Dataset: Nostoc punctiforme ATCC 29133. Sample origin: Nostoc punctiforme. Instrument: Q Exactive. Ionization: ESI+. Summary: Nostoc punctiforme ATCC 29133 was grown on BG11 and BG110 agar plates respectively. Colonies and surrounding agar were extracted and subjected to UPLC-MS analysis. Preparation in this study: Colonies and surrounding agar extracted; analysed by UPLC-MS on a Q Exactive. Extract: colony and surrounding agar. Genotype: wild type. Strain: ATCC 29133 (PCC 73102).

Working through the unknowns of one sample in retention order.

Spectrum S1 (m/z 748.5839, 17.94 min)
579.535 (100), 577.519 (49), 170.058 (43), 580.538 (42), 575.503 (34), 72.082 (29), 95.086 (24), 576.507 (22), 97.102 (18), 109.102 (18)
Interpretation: Low-mass fragments fit 109.102 C8H13+, 97.102 C7H13+, 95.086 C7H11+, 72.082 C4H10N+. Formula: undetermined. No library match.

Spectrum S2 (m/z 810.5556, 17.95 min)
89.060 (100, C4H9O2+), 133.086 (78, C6H13O3+), 291.232 (33, C19H31O2+), 87.045 (32, C4H7O2+), 71.086 (29, C5H11+), 247.206 (22, C17H27O+), 177.112 (19, C8H17O4+), 184.073 (18, C9H12O4+•), 85.102 (17, C6H13+), 515.320 (14)
Interpretation: [M+NH4]+ of C41H76O14; a weak lead is CCCCCCCCCc1ccc(OCCOCCOCCOCCOCCOCCOCCOCCOCCOCCOCCOCCOCCO)cc1 or something close to it. Confidence 0.52.
Candidates for C41H76O14 [M+NH4]+, with the chance of each: CCCCCCCCCc1ccc(OCCOCCOCCOCCOCCOCCOCCOCCOCCOCCOCCOCCOCCO)cc1, p=23%; CCCCCCC(C)(C)c1ccc(OCCOCCOCCOCCOCCOCCOCCOCCOCCOCCOCCOCCOCCO)cc1, p=5%; CCC(C)CCC(CC)c1ccc(OCCOCCOCCOCCOCCOCCOCCOCCOCCOCCOCCOCCOCCO)cc1, p=5%; CCCCCC(C)(CC)c1ccc(OCCOCCOCCOCCOCCOCCOCCOCCOCCOCCOCCOCCOCCO)cc1, p=3%; none of these, p=64%

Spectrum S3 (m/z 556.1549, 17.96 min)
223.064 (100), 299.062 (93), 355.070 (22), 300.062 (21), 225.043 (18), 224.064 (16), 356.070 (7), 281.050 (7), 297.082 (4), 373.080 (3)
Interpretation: Likely siloxane background ion. Confidence 0.95.

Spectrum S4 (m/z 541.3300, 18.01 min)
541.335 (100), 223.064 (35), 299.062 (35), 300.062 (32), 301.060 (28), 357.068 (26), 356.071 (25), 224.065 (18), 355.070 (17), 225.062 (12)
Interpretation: Formula: undetermined. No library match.

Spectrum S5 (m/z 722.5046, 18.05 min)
89.060 (100, C4H9O2+), 133.086 (84, C6H13O3+), 291.232 (37, C19H31O2+), 71.086 (30, C5H11+), 87.045 (26, C4H7O2+), 177.113 (24, C8H17O4+), 247.206 (21, C17H27O+), 85.102 (19, C6H13+), 397.275 (15, C26H37O3+), 165.091 (14, C10H13O2+)
Interpretation: [M+NH4]+ of C37H68O12; a weak lead is CCCCCCCCCc1ccc(OCCOCCOCCOCCOCCOCCOCCOCCOCCOCCOCCO)cc1 or something close to it. Confidence 0.52.
Candidates for C37H68O12 [M+NH4]+, with the chance of each: CCCCCCCCCc1ccc(OCCOCCOCCOCCOCCOCCOCCOCCOCCOCCOCCO)cc1, p=37%; CCCCCCC(C)(C)c1ccc(OCCOCCOCCOCCOCCOCCOCCOCCOCCOCCOCCO)cc1, p=11%; CCC(C)CCC(CC)c1ccc(OCCOCCOCCOCCOCCOCCOCCOCCOCCOCCOCCO)cc1, p=6%; none of these, p=46%

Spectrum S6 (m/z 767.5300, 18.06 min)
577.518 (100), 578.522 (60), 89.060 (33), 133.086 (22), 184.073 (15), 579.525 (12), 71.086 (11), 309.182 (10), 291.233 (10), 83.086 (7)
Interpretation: Low-mass fragments fit 89.060 C4H9O2+, 83.086 C6H11+, 71.086 C5H11+. Possible markers: 89.060 (polyethylene glycol unit). Formula: undetermined. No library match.

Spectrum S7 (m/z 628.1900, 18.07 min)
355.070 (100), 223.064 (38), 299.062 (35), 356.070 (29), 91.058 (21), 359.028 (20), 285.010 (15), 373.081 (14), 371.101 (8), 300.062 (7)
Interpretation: Likely siloxane background ion. Confidence 0.95.

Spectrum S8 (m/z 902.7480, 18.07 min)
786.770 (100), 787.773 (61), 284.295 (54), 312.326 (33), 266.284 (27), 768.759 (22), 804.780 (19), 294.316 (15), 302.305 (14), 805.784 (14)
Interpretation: Formula: undetermined. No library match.
